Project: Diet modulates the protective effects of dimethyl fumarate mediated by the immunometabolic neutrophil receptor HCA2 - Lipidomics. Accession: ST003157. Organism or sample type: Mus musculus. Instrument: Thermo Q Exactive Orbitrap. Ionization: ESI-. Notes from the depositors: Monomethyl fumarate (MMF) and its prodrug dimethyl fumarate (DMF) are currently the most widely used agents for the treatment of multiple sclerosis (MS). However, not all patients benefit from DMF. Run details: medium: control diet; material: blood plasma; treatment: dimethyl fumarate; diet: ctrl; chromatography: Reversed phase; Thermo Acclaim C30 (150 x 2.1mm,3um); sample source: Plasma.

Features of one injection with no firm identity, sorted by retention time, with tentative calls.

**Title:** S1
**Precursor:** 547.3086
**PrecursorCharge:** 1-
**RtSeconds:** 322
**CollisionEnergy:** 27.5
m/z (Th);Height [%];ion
91.978;4;
96.961;6;HO4S-
159.064;2;
479.320;100;
Call: Best ion formula, uncertain: C29H48NaO6S-. This ion alone may not settle the call.

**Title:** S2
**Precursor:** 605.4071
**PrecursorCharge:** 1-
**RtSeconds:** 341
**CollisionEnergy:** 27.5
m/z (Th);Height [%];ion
59.014;15;C2H3O2-
75.009;12;C2H3O3-
85.030;32;C4H5O2-
91.974;17;
99.010;13;C4H3O3-
103.005;10;
113.026;100;C5H5O3-
163.078;26;C10H11O2-
163.961;9;
175.026;19;C6H7O6-
236.820;10;
242.749;10;
365.922;10;
429.375;18;C29H49O2-
493.335;30;C32H45O4-
605.405;51;C35H57O8- precursor
Call: C35H57O8-; most likely C35H58O8 as [M-H]-. No structure assigned.
Possible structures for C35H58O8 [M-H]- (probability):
- Cc1c(C)c2c(c(C)c1OC1OC(C(=O)O)C(O)C(O)C1O)CCC(C)(CCCC(C)CCCC(C)CCCC(C)C)O2 (in silico): 17%
- none of these: 83%

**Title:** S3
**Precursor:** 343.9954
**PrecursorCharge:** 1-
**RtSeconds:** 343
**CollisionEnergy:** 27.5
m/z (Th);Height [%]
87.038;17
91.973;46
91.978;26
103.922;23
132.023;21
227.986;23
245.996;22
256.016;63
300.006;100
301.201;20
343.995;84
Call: Neutral losses: CO2 to 300.006. Tentative formulas, best first: C7H11N3O9PS-, score 0.17.
